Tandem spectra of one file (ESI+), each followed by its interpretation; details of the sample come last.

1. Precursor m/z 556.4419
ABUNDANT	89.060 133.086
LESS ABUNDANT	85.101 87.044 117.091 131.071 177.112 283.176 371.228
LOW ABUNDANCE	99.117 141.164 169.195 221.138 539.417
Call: [M+NH4]+ of C28H58O9; a weak lead is Octaethylene glycol monododecyl ether, CCCCCCCCCCCCOCCOCCOCCOCCOCCOCCOCCOCCO or something close to it. Likely class: Organooxygen compounds. Estimated probability 0.58. tR 10.8 min.
Assigned peaks: 371.228 C16H35O9+; 283.176 C12H27O7+; 177.112 C8H17O4+; 131.071 C6H11O3+; 117.091 C6H13O2+; 89.060 C4H9O2+; 87.044 C4H7O2+; 85.101 C6H13+
Chance of each structure for C28H58O9 [M+NH4]+: Octaethylene glycol monododecyl ether, CCCCCCCCCCCCOCCOCCOCCOCCOCCOCCOCCOCCO (0.58); something else (0.42)

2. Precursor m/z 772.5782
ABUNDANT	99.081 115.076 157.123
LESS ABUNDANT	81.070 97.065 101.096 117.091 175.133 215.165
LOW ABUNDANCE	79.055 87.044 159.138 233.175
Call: Best ion formula, uncertain: C39H82NO13+. Estimated probability 0.53. tR 10.8 min.
Assigned peaks: 215.165 C12H23O3+; 175.133 C9H19O3+; 157.123 C9H17O2+; 117.091 C6H13O2+; 115.076 C6H11O2+; 101.096 C6H13O+; 99.081 C6H11O+; 97.065 C6H9O+; 81.070 C6H9+
Chance of each structure for C39H78O13 [M+NH4]+: C=CCOCC(C)OCC(C)OCC(C)OCC(C)OCC(C)OCC(C)OCC(C)OCC(C)OCC(C)OCC(C)OCC(C)OCC(C)O (in silico) (0.09); C=CCOC(C)COC(C)COC(C)COC(C)COC(C)COC(C)COC(C)COC(C)COC(C)COC(C)COC(C)COC(C)CO (in silico) (0.04); something else (0.87)

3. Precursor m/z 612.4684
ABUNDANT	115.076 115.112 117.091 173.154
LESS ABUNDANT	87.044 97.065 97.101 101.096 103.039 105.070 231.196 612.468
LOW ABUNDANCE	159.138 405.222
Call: Best ion formula, uncertain: C31H66NO10+. This spectrum alone may not be enough to confirm it. Estimated probability 0.63. tR 10.8 min.
Assigned peaks: 612.468 precursor; 231.196 C13H27O3+; 173.154 C10H21O2+; 117.091 C6H13O2+; 115.112 C7H15O+; 115.076 C6H11O2+; 105.070 C8H9+; 103.039 C4H7O3+; 101.096 C6H13O+; 97.101 C7H13+; 97.065 C6H9O+; 87.044 C4H7O2+

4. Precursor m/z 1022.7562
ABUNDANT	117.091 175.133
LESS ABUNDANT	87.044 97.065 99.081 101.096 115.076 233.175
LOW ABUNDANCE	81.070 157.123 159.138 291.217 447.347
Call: [M+NH4]+ of C51H104O18; best candidate, uncertain: CC(O)COC(C)COC(C)COC(C)COC(C)COC(C)COC(C)COC(C)COC(C)COC(C)COC(C)COC(C)COC(C)COC(C)COC(C)COC(C)COC(C)CO. Estimated probability 0.61. tR 10.8 min.
Assigned peaks: 233.175 C12H25O4+; 175.133 C9H19O3+; 157.123 C9H17O2+; 117.091 C6H13O2+; 115.076 C6H11O2+; 101.096 C6H13O+; 99.081 C6H11O+; 97.065 C6H9O+; 87.044 C4H7O2+
Chance of each structure for C51H104O18 [M+NH4]+: CC(O)COC(C)COC(C)COC(C)COC(C)COC(C)COC(C)COC(C)COC(C)COC(C)COC(C)COC(C)COC(C)COC(C)COC(C)COC(C)COC(C)CO (0.61); something else (0.39)

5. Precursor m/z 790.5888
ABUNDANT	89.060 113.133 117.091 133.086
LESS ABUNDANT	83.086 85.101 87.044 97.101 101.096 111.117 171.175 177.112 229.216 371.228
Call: C39H84NO14+; most likely C39H80O14 as [M+NH4]+. No structure assigned. Estimated probability 0.80. tR 10.9 min.
Assigned peaks: 371.228 C16H35O9+; 229.216 C14H29O2+; 177.112 C8H17O4+; 171.175 C11H23O+; 117.091 C6H13O2+; 113.133 C8H17+; 111.117 C8H15+; 101.096 C6H13O+; 97.101 C7H13+; 89.060 C4H9O2+; 87.044 C4H7O2+; 85.101 C6H13+; 83.086 C6H11+
Chance of each structure for C39H80O14 [M+NH4]+: CCCCCCCCCCCCCOCCOCCOCCOCCOCCOCCOCCOCCOCCOCCOCCOCCOCCO (0.45); CC(C)CCCCCCCCCCOCCOCCOCCOCCOCCOCCOCCOCCOCCOCCOCCOCCOCCO (0.05); something else (0.50)

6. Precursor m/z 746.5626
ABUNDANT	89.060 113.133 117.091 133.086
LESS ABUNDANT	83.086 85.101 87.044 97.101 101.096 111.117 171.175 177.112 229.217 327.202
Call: C37H80NO13+; most likely C37H76O13 as [M+NH4]+. No structure assigned. Estimated probability 0.73. tR 10.9 min.
Assigned peaks: 327.202 C14H31O8+; 229.217 C14H29O2+; 177.112 C8H17O4+; 171.175 C11H23O+; 117.091 C6H13O2+; 113.133 C8H17+; 111.117 C8H15+; 101.096 C6H13O+; 97.101 C7H13+; 89.060 C4H9O2+; 87.044 C4H7O2+; 85.101 C6H13+; 83.086 C6H11+
Chance of each structure for C37H76O13 [M+NH4]+: CCCCCCCCCCCCCOCCOCCOCCOCCOCCOCCOCCOCCOCCOCCOCCOCCO (0.37); CC(C)CCCCCCCCCCOCCOCCOCCOCCOCCOCCOCCOCCOCCOCCOCCOCCO (0.04); something else (0.59)

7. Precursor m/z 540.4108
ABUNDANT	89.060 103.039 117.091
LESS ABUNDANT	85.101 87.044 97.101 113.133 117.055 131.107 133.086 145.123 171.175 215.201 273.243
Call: [M+NH4]+ of C27H54O9; a weak lead is CCCCCCCCCCCCCOCCOCCOCCOCCOCCOCCOCC(=O)O or something close to it. Likely class: Carboxylic acids and derivatives. Estimated probability 0.50. tR 10.9 min.
Assigned peaks: 273.243 C16H33O3+; 215.201 C13H27O2+; 171.175 C11H23O+; 145.123 C8H17O2+; 131.107 C7H15O2+; 117.091 C6H13O2+; 117.055 C5H9O3+; 113.133 C8H17+; 103.039 C4H7O3+; 97.101 C7H13+; 89.060 C4H9O2+; 87.044 C4H7O2+; 85.101 C6H13+
Chance of each structure for C27H54O9 [M+NH4]+: CCCCCCCCCCCCCOCCOCCOCCOCCOCCOCCOCC(=O)O (0.26); something else (0.74)

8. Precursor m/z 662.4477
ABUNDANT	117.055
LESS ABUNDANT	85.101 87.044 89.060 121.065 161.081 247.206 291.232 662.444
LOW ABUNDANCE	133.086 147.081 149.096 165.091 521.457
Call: [M+NH4]+ of C34H60O11; a weak lead is CCCCCCCCCc1ccc(OCCOCCOCCOCCOCCOCCOCCOCCOCC(=O)OC)cc1 or something close to it. Estimated probability 0.52. tR 10.9 min.
Assigned peaks: 662.444 precursor; 291.232 C19H31O2+; 247.206 C17H27O+; 165.091 C10H13O2+; 161.081 C7H13O4+; 147.081 C10H11O+; 121.065 C8H9O+; 117.055 C5H9O3+; 89.060 C4H9O2+; 87.044 C4H7O2+; 85.101 C6H13+
Chance of each structure for C34H60O11 [M+NH4]+: CCCCCCCCCc1ccc(OCCOCCOCCOCCOCCOCCOCCOCCOCC(=O)OC)cc1 (0.40); CCCCCCCCCc1ccc(OCCOCCOCCOCCOCCOCCOCCOCCOCCC(=O)O)cc1 (0.05); CCC(C)(C)CC(C)(C)c1ccc(OCCOCCOCCOCCOCCOCCOCCOCCOCC(=O)OC)cc1 (in silico) (0.03); something else (0.52)

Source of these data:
Source given for the study: environmental samples
MS platform: Q Exactive
Run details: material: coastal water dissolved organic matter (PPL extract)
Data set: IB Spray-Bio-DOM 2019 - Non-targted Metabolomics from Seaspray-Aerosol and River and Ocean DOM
